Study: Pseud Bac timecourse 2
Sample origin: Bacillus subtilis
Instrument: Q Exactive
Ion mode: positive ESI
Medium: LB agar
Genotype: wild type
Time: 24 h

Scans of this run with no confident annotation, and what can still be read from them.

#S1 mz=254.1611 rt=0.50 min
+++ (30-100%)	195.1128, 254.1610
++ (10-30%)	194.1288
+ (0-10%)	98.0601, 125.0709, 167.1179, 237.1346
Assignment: Tentatively Verpacamide A, NC(N)=NCCCC1NC(=O)C2CCCN2C1=O or a related isomer (C11H19N5O2, [M+H]+). (p = 0.60).
Assigned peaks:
  254.1610 = C11H20N5O2+ (precursor)
  237.1346 = C11H17N4O2+ loss of NH3
  195.1128 = C10H15N2O2+ loss of CH5N3
  194.1288 = C10H16N3O+ loss of CH4N2O
  167.1179 = C9H15N2O+ loss of C2H5N3O
Structure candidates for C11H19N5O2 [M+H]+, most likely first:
  Verpacamide A, NC(N)=NCCCC1NC(=O)C2CCCN2C1=O (60%)
  not listed (40%)

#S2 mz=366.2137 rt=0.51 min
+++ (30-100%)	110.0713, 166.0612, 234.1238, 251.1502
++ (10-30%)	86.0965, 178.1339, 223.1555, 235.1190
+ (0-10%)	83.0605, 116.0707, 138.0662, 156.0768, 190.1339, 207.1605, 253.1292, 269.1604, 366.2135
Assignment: Tentatively CC(C)CC(N)C(=O)NC(Cc1cnc[nH]1)C(=O)N1CCCC1C(=O)O or a related isomer (C17H27N5O4, [M+H]+). (p = 0.53).
Assigned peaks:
  366.2135 = C17H28N5O4+ (precursor)
  253.1292 = C11H17N4O3+ loss of C6H11NO
  251.1502 = C12H19N4O2+ loss of C5H9NO2
  235.1190 = C11H15N4O2+ loss of C6H13NO2
  234.1238 = C12H16N3O2+ loss of C5H12N2O2
  223.1555 = C11H19N4O+ loss of C6H9NO3
  178.1339 = C10H16N3+ loss of C7H12N2O4
  166.0612 = C7H8N3O2+
  156.0768 = C6H10N3O2+
  110.0713 = C5H8N3+
  86.0965 = C5H12N+
Structure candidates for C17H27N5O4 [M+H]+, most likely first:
  CC(C)CC(N)C(=O)NC(Cc1cnc[nH]1)C(=O)N1CCCC1C(=O)O (39%)
  CCC(C)C(N)C(=O)NC(Cc1cnc[nH]1)C(=O)N1CCCC1C(=O)O (17%)
  not listed (44%)

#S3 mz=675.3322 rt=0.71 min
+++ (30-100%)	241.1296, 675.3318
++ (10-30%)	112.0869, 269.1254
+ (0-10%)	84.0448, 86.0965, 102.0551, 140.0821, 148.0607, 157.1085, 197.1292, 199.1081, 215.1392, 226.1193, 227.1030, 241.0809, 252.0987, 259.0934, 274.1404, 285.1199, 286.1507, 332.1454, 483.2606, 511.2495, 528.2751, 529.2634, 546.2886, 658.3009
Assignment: C27H47N8O12+; most likely C27H46N8O12 as [M+H]+. No structure assigned. (p = 0.85).
Assigned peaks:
  675.3318 = C27H47N8O12+ (precursor)
  546.2886 = C22H40N7O9+ loss of C5H7NO3
  241.1296 = C10H17N4O3+
  227.1030 = C10H15N2O4+
  226.1193 = C10H16N3O3+
  215.1392 = C10H19N2O3+
  199.1081 = C9H15N2O3+
  157.1085 = C6H13N4O+
  140.0821 = C6H10N3O+
  112.0869 = C5H10N3+
  102.0551 = C4H8NO2+
  86.0965 = C5H12N+
  84.0448 = C4H6NO+
Structure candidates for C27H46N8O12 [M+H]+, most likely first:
  CCC(C)C(NC(=O)C(CCC(=O)O)NC(=O)C(N)CCCNC(=N)N)C(=O)NC(CCC(=O)O)C(=O)NC(CCC(=O)O)C(=O)O (in silico) (9%)
  CC(C)CC(NC(=O)C(CCC(=O)O)NC(=O)C(N)CCCN=C(N)N)C(=O)NC(CCC(=O)O)C(=O)NC(CCC(=O)O)C(=O)O (8%)
  not listed (83%)

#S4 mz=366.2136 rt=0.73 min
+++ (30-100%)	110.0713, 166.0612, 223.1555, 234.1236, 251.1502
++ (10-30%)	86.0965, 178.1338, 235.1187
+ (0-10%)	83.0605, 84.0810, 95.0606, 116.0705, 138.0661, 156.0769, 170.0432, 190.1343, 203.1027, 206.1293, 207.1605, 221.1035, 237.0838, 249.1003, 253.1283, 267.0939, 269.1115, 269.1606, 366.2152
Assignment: Tentatively CC(C)CC(N)C(=O)NC(Cc1cnc[nH]1)C(=O)N1CCCC1C(=O)O or a related isomer (C17H27N5O4, [M+H]+). (p = 0.53).
Assigned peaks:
  366.2152 = C17H28N5O4+ (precursor)
  251.1502 = C12H19N4O2+ loss of C5H9NO2
  235.1187 = C11H15N4O2+ loss of C6H13NO2
  234.1236 = C12H16N3O2+ loss of C5H12N2O2
  223.1555 = C11H19N4O+ loss of C6H9NO3
  178.1338 = C10H16N3+ loss of C7H12N2O4
  166.0612 = C7H8N3O2+
  156.0769 = C6H10N3O2+
  138.0661 = C6H8N3O+
  116.0705 = C5H10NO2+
  110.0713 = C5H8N3+
  86.0965 = C5H12N+
Structure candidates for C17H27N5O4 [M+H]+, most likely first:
  CC(C)CC(N)C(=O)NC(Cc1cnc[nH]1)C(=O)N1CCCC1C(=O)O (39%)
  CCC(C)C(N)C(=O)NC(Cc1cnc[nH]1)C(=O)N1CCCC1C(=O)O (17%)
  not listed (44%)

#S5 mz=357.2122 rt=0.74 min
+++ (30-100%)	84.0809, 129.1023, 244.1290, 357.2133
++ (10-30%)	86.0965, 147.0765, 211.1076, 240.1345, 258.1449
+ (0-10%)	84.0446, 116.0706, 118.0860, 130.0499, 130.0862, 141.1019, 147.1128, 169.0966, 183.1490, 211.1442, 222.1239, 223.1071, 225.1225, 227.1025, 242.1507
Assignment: C16H29N4O5+; most likely C16H28N4O5 as [M+H]+. No structure assigned. (p = 0.71).
Assigned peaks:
  357.2133 = C16H29N4O5+ (precursor)
  258.1449 = C11H20N3O4+ loss of C5H9NO
  244.1290 = C10H18N3O4+ loss of C6H11NO
  240.1345 = C11H18N3O3+ loss of C5H11NO2
  227.1025 = C10H15N2O4+ loss of C6H14N2O
  222.1239 = C11H16N3O2+ loss of C5H13NO3
  211.1442 = C11H19N2O2+ loss of C5H10N2O3
  211.1076 = C10H15N2O3+ loss of C6H14N2O2
  183.1490 = C10H19N2O+ loss of C6H10N2O4
  169.0966 = C8H13N2O2+ loss of C8H16N2O3
  147.1128 = C6H15N2O2+
  147.0765 = C5H11N2O3+
  141.1019 = C7H13N2O+
  130.0862 = C6H12NO2+
  130.0499 = C5H8NO3+
  129.1023 = C6H13N2O+
  118.0860 = C5H12NO2+
  116.0706 = C5H10NO2+
  86.0965 = C5H12N+
  84.0809 = C5H10N+
  84.0446 = C4H6NO+

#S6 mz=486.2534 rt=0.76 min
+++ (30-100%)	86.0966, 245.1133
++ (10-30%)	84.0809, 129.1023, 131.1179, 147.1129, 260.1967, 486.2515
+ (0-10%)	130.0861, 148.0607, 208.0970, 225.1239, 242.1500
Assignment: Tentative composition C21H36N5O8+. (p = 0.82).
Assigned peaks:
  486.2515 = C21H36N5O8+ (precursor)
  260.1967 = C12H26N3O3+
  245.1133 = C10H17N2O5+
  242.1500 = C11H20N3O3+
  225.1239 = C11H17N2O3+
  208.0970 = C11H14NO3+
  147.1129 = C6H15N2O2+
  131.1179 = C6H15N2O+
  130.0861 = C6H12NO2+
  129.1023 = C6H13N2O+
  86.0966 = C5H12N+
  84.0809 = C5H10N+

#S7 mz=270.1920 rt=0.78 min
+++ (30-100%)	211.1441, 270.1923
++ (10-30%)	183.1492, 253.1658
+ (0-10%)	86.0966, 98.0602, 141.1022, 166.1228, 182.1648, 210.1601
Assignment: Tentatively cyclo(L-Leu-Arg), CC(C)CC1NC(=O)C(CCCNC(=N)N)NC1=O or a related isomer (C12H23N5O2, [M+H]+). (p = 0.51).
Assigned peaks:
  270.1923 = C12H24N5O2+ (precursor)
  253.1658 = C12H21N4O2+ loss of NH3
  211.1441 = C11H19N2O2+ loss of CH5N3
  183.1492 = C10H19N2O+ loss of C2H5N3O
  98.0602 = C5H8NO+ loss of C7H16N4O
Structure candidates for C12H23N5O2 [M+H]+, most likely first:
  cyclo(L-Leu-Arg), CC(C)CC1NC(=O)C(CCCNC(=N)N)NC1=O (36%)
  CCC(C)C1NC(=O)C(CCCNC(=N)N)NC1=O (in silico) (8%)
  not listed (56%)

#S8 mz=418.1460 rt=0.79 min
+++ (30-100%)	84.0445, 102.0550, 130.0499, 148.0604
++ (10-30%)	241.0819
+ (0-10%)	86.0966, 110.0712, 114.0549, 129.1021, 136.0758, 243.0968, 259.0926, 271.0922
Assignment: C16H24N3O10+; most likely C16H23N3O10 as [M+H]+. No structure assigned. (p = 0.80).
Assigned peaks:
  271.0922 = C11H15N2O6+ loss of C5H9NO4
  259.0926 = C10H15N2O6+ loss of C6H9NO4
  241.0819 = C10H13N2O5+ loss of C6H11NO5
  148.0604 = C5H10NO4+
  130.0499 = C5H8NO3+
  114.0549 = C5H8NO2+
  102.0550 = C4H8NO2+
  84.0445 = C4H6NO+

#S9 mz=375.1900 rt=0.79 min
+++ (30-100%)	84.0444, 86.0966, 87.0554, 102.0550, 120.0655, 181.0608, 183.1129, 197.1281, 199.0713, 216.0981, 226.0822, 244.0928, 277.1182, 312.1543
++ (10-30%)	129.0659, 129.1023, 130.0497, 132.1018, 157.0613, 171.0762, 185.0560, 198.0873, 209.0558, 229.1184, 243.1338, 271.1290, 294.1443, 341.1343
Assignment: Small ions: 171.0762 C7H11N2O3+, 157.0613 C6H9N2O3+, 132.1018 C6H14NO2+, 130.0497 C5H8NO3+, 129.1023 C6H13N2O+, 129.0659 C5H9N2O2+, 120.0655 C4H10NO3+, 102.0550 C4H8NO2+, 87.0554 C3H7N2O+, 86.0966 C5H12N+, 84.0444 C4H6NO+. Commonly read as 86.0966 (leucine or isoleucine immonium), 84.0444 (glutamate or glutamine fragment), though other structures fit. No confident formula. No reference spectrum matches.

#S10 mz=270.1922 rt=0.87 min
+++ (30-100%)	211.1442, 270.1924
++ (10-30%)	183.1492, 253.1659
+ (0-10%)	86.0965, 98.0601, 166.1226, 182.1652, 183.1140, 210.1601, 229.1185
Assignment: Tentatively cyclo(L-Leu-Arg), CC(C)CC1NC(=O)C(CCCNC(=N)N)NC1=O or a related isomer (C12H23N5O2, [M+H]+). (p = 0.51).
Assigned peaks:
  270.1924 = C12H24N5O2+ (precursor)
  253.1659 = C12H21N4O2+ loss of NH3
  211.1442 = C11H19N2O2+ loss of CH5N3
  183.1492 = C10H19N2O+ loss of C2H5N3O
  98.0601 = C5H8NO+ loss of C7H16N4O
Structure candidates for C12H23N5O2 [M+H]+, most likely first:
  cyclo(L-Leu-Arg), CC(C)CC1NC(=O)C(CCCNC(=N)N)NC1=O (42%)
  CCC(C)C1NC(=O)C(CCCNC(=N)N)NC1=O (in silico) (8%)
  not listed (50%)

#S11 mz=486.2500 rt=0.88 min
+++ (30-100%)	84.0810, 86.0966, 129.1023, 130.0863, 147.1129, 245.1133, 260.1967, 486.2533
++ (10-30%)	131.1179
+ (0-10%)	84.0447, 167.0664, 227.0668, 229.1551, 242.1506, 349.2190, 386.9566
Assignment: Small ions: 147.1129 C6H15N2O2+, 131.1179 C6H15N2O+, 130.0863 C6H12NO2+, 129.1023 C6H13N2O+, 86.0966 C5H12N+, 84.0810 C5H10N+. Commonly read as 86.0966 (leucine or isoleucine immonium), 84.0810 (lysine or pipecolate immonium), though other structures fit. No confident formula. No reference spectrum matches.

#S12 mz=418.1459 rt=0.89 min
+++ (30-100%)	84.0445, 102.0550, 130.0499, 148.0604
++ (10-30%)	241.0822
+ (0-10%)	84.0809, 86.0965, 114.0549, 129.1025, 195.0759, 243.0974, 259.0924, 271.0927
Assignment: C16H24N3O10+; most likely C16H23N3O10 as [M+H]+. No structure assigned. (p = 0.80).
Assigned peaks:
  271.0927 = C11H15N2O6+ loss of C5H9NO4
  259.0924 = C10H15N2O6+ loss of C6H9NO4
  241.0822 = C10H13N2O5+ loss of C6H11NO5
  148.0604 = C5H10NO4+
  130.0499 = C5H8NO3+
  114.0549 = C5H8NO2+
  102.0550 = C4H8NO2+
  84.0445 = C4H6NO+

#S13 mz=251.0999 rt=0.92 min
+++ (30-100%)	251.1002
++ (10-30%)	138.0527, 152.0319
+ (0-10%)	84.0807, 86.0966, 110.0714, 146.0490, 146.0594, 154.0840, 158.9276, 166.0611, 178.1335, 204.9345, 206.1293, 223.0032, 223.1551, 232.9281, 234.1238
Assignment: C10H16N2NaO4+; most likely C10H16N2O4 as [M+Na]+. No structure assigned. Class: Carboxylic acids and derivatives. (p = 0.79).
Assigned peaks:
  251.1002 = C10H16N2NaO4+ (precursor)
  154.0840 = C6H13NNaO2+ loss of C4H3NO2
  152.0319 = C5H7NNaO3+ loss of C5H9NO
  146.0594 = C9H8NO+ loss of CH8NNaO3
  138.0527 = C5H9NNaO2+ loss of C5H7NO2
  86.0966 = C5H12N+ loss of C5H4NNaO4
  84.0807 = C5H10N+ loss of C5H6NNaO4

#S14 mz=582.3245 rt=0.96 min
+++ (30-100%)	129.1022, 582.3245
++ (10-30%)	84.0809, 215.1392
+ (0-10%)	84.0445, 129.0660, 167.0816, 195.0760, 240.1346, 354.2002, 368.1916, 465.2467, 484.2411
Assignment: C26H44N7O8+; most likely C26H43N7O8 as [M+H]+. No structure assigned. (p = 0.89).
Assigned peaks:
  582.3245 = C26H44N7O8+ (precursor)
  240.1346 = C11H18N3O3+
  215.1392 = C10H19N2O3+
  195.0760 = C9H11N2O3+
  167.0816 = C8H11N2O2+
  129.1022 = C6H13N2O+
  129.0660 = C5H9N2O2+
  84.0809 = C5H10N+
Structure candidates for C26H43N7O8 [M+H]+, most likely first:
  CC(C)C(NC(=O)C1CCCN1C(=O)C(CCCCN)NC(=O)C(CCC(N)=O)NC(=O)C1CCC(=O)N1)C(=O)O (in silico) (19%)
  not listed (81%)

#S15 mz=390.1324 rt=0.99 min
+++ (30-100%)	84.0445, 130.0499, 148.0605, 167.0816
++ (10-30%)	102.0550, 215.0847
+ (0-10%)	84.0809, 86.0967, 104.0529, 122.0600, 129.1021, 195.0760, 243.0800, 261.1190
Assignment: Ion formula C15H24N3O7S+; adduct and structure open. A better scan would help confirm this. (p = 0.96).
Assigned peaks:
  243.0800 = C10H15N2O3S+ loss of C5H9NO4
  215.0847 = C9H15N2O2S+ loss of C6H9NO5
  195.0760 = C9H11N2O3+ loss of C6H13NO4S
  167.0816 = C8H11N2O2+
  148.0605 = C5H10NO4+
  130.0499 = C5H8NO3+
  104.0529 = C4H10NS+
  102.0550 = C4H8NO2+
  84.0445 = C4H6NO+
Structure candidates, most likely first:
  Glu-Met-Glu, CSCCC(NC(=O)C(N)CCC(=O)O)C(=O)NC(CCC(=O)O)C(=O)O as [M+H-H2O]+ (21%)
  CSCCC(NC(=O)C1CCC(=O)N1)C(=O)NC(CCC(=O)O)C(=O)O as [M+H]+ (in silico) (12%)
  not listed (67%)
